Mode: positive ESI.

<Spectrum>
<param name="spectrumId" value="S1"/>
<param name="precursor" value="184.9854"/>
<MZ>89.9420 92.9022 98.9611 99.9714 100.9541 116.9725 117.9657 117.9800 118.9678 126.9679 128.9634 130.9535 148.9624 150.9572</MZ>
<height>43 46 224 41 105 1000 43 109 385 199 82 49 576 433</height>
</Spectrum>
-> Likely inorganic or metal-containing ion. Confidence 0.80. Observed at 815 s.

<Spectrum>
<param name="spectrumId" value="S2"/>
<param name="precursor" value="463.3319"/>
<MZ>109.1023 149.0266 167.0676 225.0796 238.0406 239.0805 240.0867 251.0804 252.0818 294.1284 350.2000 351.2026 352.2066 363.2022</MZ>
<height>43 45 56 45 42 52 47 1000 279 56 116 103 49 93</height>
<ion>"C8H13+" "" "" "" "" "C14H11N2O2+" "" "C15H11N2O2+" "" "" "C22H26N2O2+•" "" "" ""</ion>
</Spectrum>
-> Tentatively 1,4-bis(octylamino)anthracene-9,10-dione, CCCCCCCCNc1ccc(NCCCCCCCC)c2c1C(=O)c1ccccc1C2=O or a related isomer (C30H42N2O2, [M+H]+). Likely class: Anthracenes. Confidence 0.52. Observed at 636 s.
Ranked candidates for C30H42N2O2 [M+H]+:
1,4-bis(2-ethylhexylamino)anthracene-9,10-dione, CCCCC(CC)CNc1ccc(NCC(CC)CCCC)c2c1C(=O)c1ccccc1C2=O: 0.30
1,4-bis(octylamino)anthracene-9,10-dione, CCCCCCCCNc1ccc(NCCCCCCCC)c2c1C(=O)c1ccccc1C2=O: 0.15
something else: 0.55

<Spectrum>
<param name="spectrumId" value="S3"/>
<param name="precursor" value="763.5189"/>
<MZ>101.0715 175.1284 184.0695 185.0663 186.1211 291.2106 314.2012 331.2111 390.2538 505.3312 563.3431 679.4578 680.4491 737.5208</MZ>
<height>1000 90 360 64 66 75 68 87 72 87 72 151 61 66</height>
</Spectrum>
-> Fragments with one fitting formula: 101.0715 C4H9N2O+. Observed at 708 s.

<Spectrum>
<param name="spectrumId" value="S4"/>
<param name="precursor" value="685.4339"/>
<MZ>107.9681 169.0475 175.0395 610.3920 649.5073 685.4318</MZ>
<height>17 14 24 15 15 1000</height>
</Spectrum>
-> Best ion formula, uncertain: C42H63NaO4P+. This ion alone may not settle the call. Observed at 698 s.

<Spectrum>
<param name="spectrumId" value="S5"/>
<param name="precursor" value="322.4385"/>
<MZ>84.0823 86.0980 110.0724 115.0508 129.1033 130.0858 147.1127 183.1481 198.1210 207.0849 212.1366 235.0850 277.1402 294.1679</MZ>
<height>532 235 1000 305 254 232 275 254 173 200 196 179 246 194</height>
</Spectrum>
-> Unknown. Observed at 834 s.

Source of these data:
Organism or sample type: Mus musculus
Mass spectrometer: maXis
Background: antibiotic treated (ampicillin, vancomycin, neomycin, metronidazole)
Treatment: vehicle gavage
Material: caecum
Health: healthy
Method: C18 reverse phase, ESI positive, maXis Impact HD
Extract: methanol-water (7:3)
Data set: Antibiotic Mice All Tissue
